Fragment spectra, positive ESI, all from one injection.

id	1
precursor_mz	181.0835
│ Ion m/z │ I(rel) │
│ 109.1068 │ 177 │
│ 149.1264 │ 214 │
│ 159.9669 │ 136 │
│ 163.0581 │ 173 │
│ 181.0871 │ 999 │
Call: Tentative composition C10H13O3+. Another ion of the same compound would help confirm this. It comes off at 264 s.

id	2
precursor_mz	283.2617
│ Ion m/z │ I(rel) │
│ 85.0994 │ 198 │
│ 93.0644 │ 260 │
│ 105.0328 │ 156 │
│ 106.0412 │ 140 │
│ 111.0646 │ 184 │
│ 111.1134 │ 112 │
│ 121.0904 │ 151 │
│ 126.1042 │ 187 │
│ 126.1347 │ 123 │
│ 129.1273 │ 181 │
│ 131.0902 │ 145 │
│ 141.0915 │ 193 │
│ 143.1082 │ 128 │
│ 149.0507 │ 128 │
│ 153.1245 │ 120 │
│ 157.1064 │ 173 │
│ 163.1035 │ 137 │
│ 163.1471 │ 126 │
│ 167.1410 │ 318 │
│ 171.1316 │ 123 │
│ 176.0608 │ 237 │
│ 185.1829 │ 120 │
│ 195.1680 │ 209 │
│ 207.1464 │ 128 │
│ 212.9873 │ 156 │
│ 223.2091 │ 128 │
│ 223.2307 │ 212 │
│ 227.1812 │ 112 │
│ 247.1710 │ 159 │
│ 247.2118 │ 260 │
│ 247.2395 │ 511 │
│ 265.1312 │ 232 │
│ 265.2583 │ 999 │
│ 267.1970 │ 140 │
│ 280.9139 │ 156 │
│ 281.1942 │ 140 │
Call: Tentative composition C18H35O2+. Much of the strong signal is not assigned to this ion. It comes off at 247 s.

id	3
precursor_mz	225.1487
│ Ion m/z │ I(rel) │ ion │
│ 95.0498 │ 150 │ C6H7O+ │
│ 165.8056 │ 51 │  │
│ 189.1284 │ 115 │ C13H17O+ loss of 2 H2O │
│ 203.0630 │ 223 │  │
│ 207.1362 │ 86 │ C13H19O2+ loss of H2O │
│ 225.1489 │ 999 │ C13H21O3+ (precursor) │
Call: Tentative composition C13H21O3+. Estimated probability 0.54. It comes off at 271 s.
Structure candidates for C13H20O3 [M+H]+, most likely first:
CC(C)CC1CC2CCCC(O)=C2C(=O)O1: 26%
10-(3-oxocyclopropen-1-yl)decanoic acid, O=C(O)CCCCCCCCCc1cc1=O: 3%
none of these: 71%

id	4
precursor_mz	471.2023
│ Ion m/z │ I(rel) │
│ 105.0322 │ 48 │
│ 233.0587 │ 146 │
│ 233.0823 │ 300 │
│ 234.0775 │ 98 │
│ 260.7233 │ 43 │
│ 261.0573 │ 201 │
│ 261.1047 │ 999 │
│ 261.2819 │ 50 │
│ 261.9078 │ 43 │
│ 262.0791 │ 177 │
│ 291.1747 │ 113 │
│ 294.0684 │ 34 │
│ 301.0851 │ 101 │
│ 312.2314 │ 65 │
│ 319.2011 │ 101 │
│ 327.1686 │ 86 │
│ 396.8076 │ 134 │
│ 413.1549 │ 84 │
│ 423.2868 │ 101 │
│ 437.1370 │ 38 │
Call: Tentative composition C24H32NaO8+. This scan alone may not settle the call. Much of the strong signal is not assigned to this ion. It comes off at 281 s.

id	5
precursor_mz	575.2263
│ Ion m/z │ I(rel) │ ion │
│ 219.8493 │ 31 │  │
│ 233.0752 │ 139 │  │
│ 261.1068 │ 362 │  │
│ 262.0841 │ 31 │  │
│ 337.1012 │ 769 │ C18H18NaO5+ │
│ 338.0993 │ 108 │  │
│ 365.0491 │ 36 │  │
│ 365.1327 │ 999 │ C20H22NaO5+ │
│ 366.1389 │ 200 │  │
│ 367.1360 │ 41 │  │
│ 368.1361 │ 31 │  │
Call: Likely formula C31H36O9 ([M+Na]+, ion C31H36NaO9+). Estimated probability 0.77. It comes off at 261 s.

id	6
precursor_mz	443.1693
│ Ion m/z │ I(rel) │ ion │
│ 211.0215 │ 74 │  │
│ 215.0269 │ 67 │  │
│ 225.0052 │ 46 │ C9H5O7+ │
│ 233.0216 │ 63 │  │
│ 233.0773 │ 999 │ C11H14NaO4+ │
│ 234.0794 │ 224 │  │
│ 235.0690 │ 65 │  │
│ 291.0086 │ 67 │ C11H8NaO8+ │
│ 316.1064 │ 60 │  │
│ 347.1149 │ 38 │  │
│ 365.1368 │ 42 │  │
│ 389.1740 │ 31 │  │
│ 405.0262 │ 59 │  │
│ 405.1201 │ 74 │  │
│ 424.2603 │ 86 │  │
│ 441.1979 │ 40 │  │
│ 441.3244 │ 72 │  │
Call: The ion is C22H28NaO8+. This scan alone may not settle the call. Estimated probability 0.94. It comes off at 270 s.

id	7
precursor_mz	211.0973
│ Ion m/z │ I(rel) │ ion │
│ 85.1034 │ 37 │  │
│ 105.0336 │ 187 │ C7H5O+ benzoyl │
│ 106.0349 │ 34 │  │
│ 109.1039 │ 35 │  │
│ 148.9606 │ 31 │  │
│ 149.0604 │ 999 │ C9H9O2+ (*CCOC(=O)c1ccccc1) │
│ 150.0554 │ 57 │  │
│ 197.0079 │ 33 │  │
│ 211.0961 │ 104 │ C11H15O4+ (precursor) │
Call: [M+H]+ of C11H14O4, probably 2-(2-Hydroxyethoxy)ethyl benzoate, O=C(OCCOCCO)c1ccccc1. Likely class: Benzene and substituted derivatives. This scan alone may not settle the call. Estimated probability 0.71. It comes off at 258 s.
Structure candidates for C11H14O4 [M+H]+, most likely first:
2-(2-Hydroxyethoxy)ethyl benzoate, O=C(OCCOCCO)c1ccccc1: 71%
none of these: 29%

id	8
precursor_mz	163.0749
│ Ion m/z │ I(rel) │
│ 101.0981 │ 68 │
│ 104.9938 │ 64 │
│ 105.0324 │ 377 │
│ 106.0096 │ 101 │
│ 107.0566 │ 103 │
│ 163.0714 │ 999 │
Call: Tentative formulas, best first: C10H11O2+ (35% of fragment height). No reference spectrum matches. It comes off at 246 s.

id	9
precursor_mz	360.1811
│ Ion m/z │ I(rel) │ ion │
│ 105.0349 │ 101 │ C7H5O+ │
│ 132.1080 │ 77 │  │
│ 163.0750 │ 999 │ C10H11O2+ │
│ 164.0741 │ 175 │  │
│ 215.0460 │ 70 │  │
│ 239.2150 │ 48 │  │
│ 252.1086 │ 40 │  │
│ 289.0304 │ 60 │  │
│ 299.1559 │ 51 │  │
│ 322.1946 │ 34 │  │
│ 335.2360 │ 60 │  │
│ 337.1927 │ 45 │  │
│ 343.0809 │ 62 │  │
│ 343.1600 │ 44 │  │
│ 344.1558 │ 42 │  │
│ 357.1991 │ 82 │  │
│ 357.2283 │ 47 │  │
Call: Tentative composition C20H26NO5+. This scan alone may not settle the call. Estimated probability 0.87. It comes off at 272 s.

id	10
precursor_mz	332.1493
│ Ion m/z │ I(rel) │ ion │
│ 105.0195 │ 161 │ C3H5O4+ │
│ 149.0590 │ 999 │ C9H9O2+ │
│ 150.0589 │ 150 │  │
│ 151.0373 │ 44 │ C8H7O3+ │
│ 165.0591 │ 31 │  │
│ 173.1176 │ 44 │ C9H17O3+ │
│ 213.1551 │ 64 │  │
│ 233.0725 │ 77 │  │
│ 265.1549 │ 47 │  │
│ 286.0909 │ 43 │  │
│ 295.2007 │ 33 │  │
Call: Likely formula C18H18O5 ([M+NH4]+, ion C18H22NO5+). This scan alone may not settle the call. Estimated probability 0.71. It comes off at 259 s.
Structure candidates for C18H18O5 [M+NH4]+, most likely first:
Diethylene glycol dibenzoate, O=C(OCCOCCOC(=O)c1ccccc1)c1ccccc1: 32%
none of these: 68%

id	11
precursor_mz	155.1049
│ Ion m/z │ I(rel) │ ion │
│ 83.0511 │ 197 │  │
│ 109.1006 │ 999 │ C8H13+ loss of CH2O2 │
│ 119.0877 │ 278 │  │
│ 137.0085 │ 202 │  │
│ 137.0924 │ 251 │  │
Call: Likely formula C9H14O2 ([M+H]+, ion C9H15O2+). Estimated probability 0.76. It comes off at 250 s.

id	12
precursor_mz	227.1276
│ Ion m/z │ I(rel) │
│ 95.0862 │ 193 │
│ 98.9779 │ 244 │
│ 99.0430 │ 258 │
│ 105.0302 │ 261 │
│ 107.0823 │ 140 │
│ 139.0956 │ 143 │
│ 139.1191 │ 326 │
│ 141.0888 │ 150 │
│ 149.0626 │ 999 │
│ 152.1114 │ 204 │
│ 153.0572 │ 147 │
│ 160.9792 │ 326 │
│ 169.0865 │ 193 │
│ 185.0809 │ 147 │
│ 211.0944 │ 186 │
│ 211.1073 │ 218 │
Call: Losses from the precursor: C3H6 to 185.0809, C5H8O4 to 95.0862. Low-mass fragments fit 95.0862 C7H11+. Formula: undetermined. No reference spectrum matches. It comes off at 241 s.

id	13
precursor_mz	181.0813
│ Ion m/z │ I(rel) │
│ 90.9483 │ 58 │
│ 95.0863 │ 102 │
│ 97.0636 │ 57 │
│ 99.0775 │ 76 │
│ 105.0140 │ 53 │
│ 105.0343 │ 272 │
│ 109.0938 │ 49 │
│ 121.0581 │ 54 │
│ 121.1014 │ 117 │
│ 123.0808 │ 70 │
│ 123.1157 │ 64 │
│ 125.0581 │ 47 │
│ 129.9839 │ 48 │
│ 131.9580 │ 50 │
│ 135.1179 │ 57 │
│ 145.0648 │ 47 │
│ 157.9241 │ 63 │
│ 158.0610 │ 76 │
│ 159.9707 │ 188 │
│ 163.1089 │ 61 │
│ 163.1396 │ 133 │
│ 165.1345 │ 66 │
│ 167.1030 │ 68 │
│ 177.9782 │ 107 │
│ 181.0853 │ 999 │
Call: Low-mass fragments fit 95.0863 C7H11+. Formula: undetermined. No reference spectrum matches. It comes off at 257 s.

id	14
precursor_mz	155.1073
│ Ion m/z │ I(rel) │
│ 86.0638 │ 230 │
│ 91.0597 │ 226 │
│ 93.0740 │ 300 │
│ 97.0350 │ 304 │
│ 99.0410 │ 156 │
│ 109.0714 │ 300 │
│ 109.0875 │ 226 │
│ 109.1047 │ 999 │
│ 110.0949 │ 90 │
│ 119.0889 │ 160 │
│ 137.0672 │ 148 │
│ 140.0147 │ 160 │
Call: The ion is C9H15O2+. This scan alone may not settle the call. Much of the strong signal is not assigned to this ion. It comes off at 253 s.

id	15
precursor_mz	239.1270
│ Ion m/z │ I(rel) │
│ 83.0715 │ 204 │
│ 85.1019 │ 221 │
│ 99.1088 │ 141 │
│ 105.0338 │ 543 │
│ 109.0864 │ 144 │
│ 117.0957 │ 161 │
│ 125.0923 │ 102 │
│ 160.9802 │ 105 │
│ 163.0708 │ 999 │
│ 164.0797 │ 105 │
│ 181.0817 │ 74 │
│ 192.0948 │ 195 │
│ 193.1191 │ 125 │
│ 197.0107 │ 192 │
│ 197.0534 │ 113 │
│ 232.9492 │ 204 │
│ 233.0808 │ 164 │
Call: The ion is C13H19O4+. This scan alone may not settle the call. Much of the strong signal is not assigned to this ion. It comes off at 252 s.

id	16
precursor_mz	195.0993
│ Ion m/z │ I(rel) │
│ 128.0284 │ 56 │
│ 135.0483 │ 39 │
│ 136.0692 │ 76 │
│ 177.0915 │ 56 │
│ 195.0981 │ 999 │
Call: Tentative composition C9H16NaO3+. Another ion of the same compound would help confirm this. It comes off at 258 s.

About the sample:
Instrument: maXis
Method: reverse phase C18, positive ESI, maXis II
Run type: blank
Dataset: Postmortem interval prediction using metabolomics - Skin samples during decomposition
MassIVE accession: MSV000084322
